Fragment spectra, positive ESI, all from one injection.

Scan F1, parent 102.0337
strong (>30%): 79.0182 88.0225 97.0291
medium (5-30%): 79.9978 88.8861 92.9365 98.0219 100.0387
No confident match or formula. Retention time: 89 s.

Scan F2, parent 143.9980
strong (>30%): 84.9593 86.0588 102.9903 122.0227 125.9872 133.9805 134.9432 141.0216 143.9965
Reads as inorganic or metal-containing ion. A better scan would help confirm this. Confidence 0.69. Retention time: 95 s.

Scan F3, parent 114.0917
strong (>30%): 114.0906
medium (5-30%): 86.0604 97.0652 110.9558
Likely formula C6H11NO ([M+H]+, ion C6H12NO+). Confidence 0.80. Retention time: 106 s.
Assigned peaks: 114.0906 = C6H12NO+ (precursor) | 97.0652 = C6H9O+ loss of NH3 | 86.0604 = C4H8NO+ loss of C2H4
Ranked candidates for C6H11NO [M+H]+: 1-Ethyl-2-pyrrolidinone, CCN1CCCC1=O: 0.18 | something else: 0.82

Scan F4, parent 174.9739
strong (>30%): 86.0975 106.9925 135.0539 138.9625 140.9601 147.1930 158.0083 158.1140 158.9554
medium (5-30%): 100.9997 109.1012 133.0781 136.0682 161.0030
No confident match or formula. Retention time: 111 s.

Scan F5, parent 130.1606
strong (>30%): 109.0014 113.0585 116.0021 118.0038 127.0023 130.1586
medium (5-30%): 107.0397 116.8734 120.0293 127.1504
Best ion formula, uncertain: C8H20N+. A better scan would help confirm this. Much of the strong signal is not assigned to this ion. Retention time: 126 s.

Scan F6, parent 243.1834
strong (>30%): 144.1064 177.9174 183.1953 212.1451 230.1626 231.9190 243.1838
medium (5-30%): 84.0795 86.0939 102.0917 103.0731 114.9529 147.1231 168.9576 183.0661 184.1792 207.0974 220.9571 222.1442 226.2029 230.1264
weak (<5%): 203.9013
Unknown. Retention time: 129 s.

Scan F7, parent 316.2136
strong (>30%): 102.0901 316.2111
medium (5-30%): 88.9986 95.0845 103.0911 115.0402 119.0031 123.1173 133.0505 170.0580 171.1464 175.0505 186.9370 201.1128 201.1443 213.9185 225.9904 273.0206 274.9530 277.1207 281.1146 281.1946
Best ion formula, uncertain: C16H30NO5+. A better scan would help confirm this. Retention time: 137 s.

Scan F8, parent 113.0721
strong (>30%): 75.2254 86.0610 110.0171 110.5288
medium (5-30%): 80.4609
Composition C5H9N2O+; not identified further. A better scan would help confirm this. Much of the strong signal is not assigned to this ion. Retention time: 137 s.

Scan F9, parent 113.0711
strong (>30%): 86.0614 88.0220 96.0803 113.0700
Best ion formula, uncertain: C5H9N2O+. A better scan would help confirm this. Retention time: 144 s.

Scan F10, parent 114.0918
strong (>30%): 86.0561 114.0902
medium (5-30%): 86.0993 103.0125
Best ion formula, uncertain: C6H12NO+. Retention time: 149 s.

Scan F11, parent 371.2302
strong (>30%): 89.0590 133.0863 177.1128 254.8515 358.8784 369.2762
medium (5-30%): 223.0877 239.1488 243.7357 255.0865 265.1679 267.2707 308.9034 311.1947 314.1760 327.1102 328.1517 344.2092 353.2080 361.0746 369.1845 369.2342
Unassigned. Retention time: 155 s.

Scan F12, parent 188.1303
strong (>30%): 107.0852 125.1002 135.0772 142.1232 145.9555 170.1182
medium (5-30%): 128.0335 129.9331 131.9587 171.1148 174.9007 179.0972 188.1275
Likely formula C9H17NO3 ([M+H]+, ion C9H18NO3+). Much of the strong signal is not assigned to this ion. Retention time: 159 s.

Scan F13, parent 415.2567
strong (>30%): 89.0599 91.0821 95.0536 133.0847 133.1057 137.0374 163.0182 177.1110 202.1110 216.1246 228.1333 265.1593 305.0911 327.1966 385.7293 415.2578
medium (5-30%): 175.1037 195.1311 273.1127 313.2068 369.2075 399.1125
Unknown. Retention time: 161 s.

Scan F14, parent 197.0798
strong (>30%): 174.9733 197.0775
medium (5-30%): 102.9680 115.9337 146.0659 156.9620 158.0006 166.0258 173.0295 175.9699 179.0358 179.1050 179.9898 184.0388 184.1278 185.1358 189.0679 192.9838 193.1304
Composition C8H14NaO4+; not identified further. Another ion of the same compound would help confirm this. Much of the strong signal is not assigned to this ion. Retention time: 165 s.

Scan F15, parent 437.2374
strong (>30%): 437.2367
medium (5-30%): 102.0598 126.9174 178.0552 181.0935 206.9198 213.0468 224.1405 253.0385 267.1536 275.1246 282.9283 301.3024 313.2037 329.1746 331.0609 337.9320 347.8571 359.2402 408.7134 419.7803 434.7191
Best ion formula, uncertain: C18H38NaO10+. Another ion of the same compound would help confirm this. Much of the strong signal is not assigned to this ion. Retention time: 165 s.

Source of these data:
Organism or sample type: Homo sapiens
Instrument: maXis
Clinical group: healthy
Method: C18 reverse phase, ESI positive, maXis
Extract: ethanol-water (1:1)
Material: hand skin swab
Title: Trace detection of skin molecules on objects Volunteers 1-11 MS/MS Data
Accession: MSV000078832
